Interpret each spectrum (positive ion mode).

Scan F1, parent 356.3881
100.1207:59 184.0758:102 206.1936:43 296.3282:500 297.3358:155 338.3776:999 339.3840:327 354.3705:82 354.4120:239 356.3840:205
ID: Composition C23H50NO+; not identified further. This scan alone may not settle the call. Observed at 7.2 min.

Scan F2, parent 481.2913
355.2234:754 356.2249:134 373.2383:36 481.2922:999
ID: Best ion formula, uncertain: C28H42NaO5+. This scan alone may not settle the call. Observed at 7.3 min.

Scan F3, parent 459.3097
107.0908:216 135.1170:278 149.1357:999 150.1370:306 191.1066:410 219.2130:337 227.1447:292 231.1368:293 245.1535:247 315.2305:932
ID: Composition C28H43O5+; not identified further. This scan alone may not settle the call. Observed at 7.3 min.

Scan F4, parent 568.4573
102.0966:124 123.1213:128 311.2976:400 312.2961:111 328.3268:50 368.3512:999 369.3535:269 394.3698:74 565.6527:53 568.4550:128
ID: Best ion formula, uncertain: C33H62NO6+. This scan alone may not settle the call. Observed at 7.5 min.

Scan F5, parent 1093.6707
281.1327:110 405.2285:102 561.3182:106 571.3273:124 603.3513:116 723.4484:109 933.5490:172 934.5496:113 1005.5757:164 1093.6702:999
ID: A weak lead: PI 52:10, C61H99O13P, [M+Na]+. This ion alone may not settle the call. Estimated probability 0.54. Observed at 7.6 min.

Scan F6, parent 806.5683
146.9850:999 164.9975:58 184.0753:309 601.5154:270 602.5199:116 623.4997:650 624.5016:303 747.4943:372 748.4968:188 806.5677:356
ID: Best ion formula, uncertain: C44H82NNaO8P+. Estimated probability 0.74. Observed at 7.7 min.
Assigned peaks: 146.9850: C4H4O4P+ | 747.4943: C41H73NaO8P+ loss of C3H9N | 748.4968: C40H72NNaO8P+ loss of C4H10 | 806.5677: C44H82NNaO8P+ (precursor)

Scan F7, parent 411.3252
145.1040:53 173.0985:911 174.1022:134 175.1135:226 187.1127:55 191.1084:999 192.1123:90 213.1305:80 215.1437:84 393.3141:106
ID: Composition C28H43O2+; not identified further. This scan alone may not settle the call. Estimated probability 0.95. Observed at 7.8 min.
Assigned peaks: 175.1135: C12H15O+ | 187.1127: C13H15O+ | 191.1084: C12H15O2+ | 215.1437: C15H19O+ loss of C13H24O
Chance of each structure: Ergosterol peroxide, CC(C)C(C)C=CC(C)C1CCC2C1(C)CCC1C23C=CC2(CC(O)CCC12C)OO3 as [M+H-H2O]+, p=30% | (6alpha,22E)-6-Hydroxy-4,7,22-ergostatrien-3-one, CC(C)C(C)C=CC(C)C1CCC2C3=CC(O)C4=CC(=O)CCC4(C)C3CCC21C as [M+H]+, p=11% | cyathisterone, CC(C)C(C)C=CC(C)C1CCC2C3=CC(=O)C4CC(=O)CCC4(C)C3CCC21C as [M+H]+, p=10% | something else, p=49%

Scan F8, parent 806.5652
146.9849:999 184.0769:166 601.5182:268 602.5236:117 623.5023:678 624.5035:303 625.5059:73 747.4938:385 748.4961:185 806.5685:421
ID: Best ion formula, uncertain: C44H82NNaO8P+. Likely class: Glycerophospholipids. Estimated probability 0.74. Observed at 7.8 min.
Assigned peaks: 146.9849: C4H4O4P+ | 184.0769: C12H10NO+ | 747.4938: C41H73NaO8P+ loss of C3H9N | 806.5685: C44H82NNaO8P+ (precursor)

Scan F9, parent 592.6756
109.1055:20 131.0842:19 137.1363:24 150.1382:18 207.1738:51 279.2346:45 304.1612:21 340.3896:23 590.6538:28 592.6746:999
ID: Composition C41H86N+; not identified further. This scan alone may not settle the call. Observed at 7.9 min.

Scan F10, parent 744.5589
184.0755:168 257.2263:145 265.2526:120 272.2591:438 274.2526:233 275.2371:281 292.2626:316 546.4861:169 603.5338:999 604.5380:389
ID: Best ion formula, uncertain: C41H78NO10+. Estimated probability 0.51. Observed at 7.9 min.
Assigned peaks: 184.0755: C12H10NO+ | 257.2263: C19H29+ | 265.2526: C18H33O+ | 272.2591: C16H34NO2+ | 274.2526: C19H32N+ | 275.2371: C19H31O+ | 603.5338: C39H71O4+ loss of C2H7NO6

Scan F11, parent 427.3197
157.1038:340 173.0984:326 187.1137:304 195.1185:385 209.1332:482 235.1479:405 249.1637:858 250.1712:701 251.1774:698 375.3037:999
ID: Composition C28H43O3+; not identified further. This scan alone may not settle the call. Observed at 7.9 min.

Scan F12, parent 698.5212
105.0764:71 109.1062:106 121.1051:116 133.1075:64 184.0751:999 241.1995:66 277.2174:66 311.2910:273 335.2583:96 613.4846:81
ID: Best ion formula, uncertain: C38H73N3O6P+. Estimated probability 0.58. Observed at 8.0 min.
Assigned peaks: 184.0751: C5H15NO4P+ | 277.2174: C18H29O2+

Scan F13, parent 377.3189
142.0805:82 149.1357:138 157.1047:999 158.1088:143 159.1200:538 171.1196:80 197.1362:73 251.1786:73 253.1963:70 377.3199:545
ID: Composition C28H41+; not identified further. This scan alone may not settle the call. Much of the strong signal is not assigned to this ion. Observed at 8.1 min.

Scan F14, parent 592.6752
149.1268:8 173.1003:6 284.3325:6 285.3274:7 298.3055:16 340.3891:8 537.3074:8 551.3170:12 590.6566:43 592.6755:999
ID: Best ion formula, uncertain: C41H86N+. Observed at 8.3 min.

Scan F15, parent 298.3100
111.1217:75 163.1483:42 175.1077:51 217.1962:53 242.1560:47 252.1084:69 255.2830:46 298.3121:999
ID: Best ion formula, uncertain: C19H40NO+. Observed at 8.3 min.

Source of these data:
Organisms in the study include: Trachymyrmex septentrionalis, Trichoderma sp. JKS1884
Mass spectrometer: maXis
Study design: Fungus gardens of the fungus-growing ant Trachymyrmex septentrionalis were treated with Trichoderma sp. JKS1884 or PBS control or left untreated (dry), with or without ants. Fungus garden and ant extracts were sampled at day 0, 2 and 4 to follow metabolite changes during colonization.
Time: day 4
Material: fungus garden
Treatment: PBS control
Extract: dichloromethane:methanol 2:1
Project: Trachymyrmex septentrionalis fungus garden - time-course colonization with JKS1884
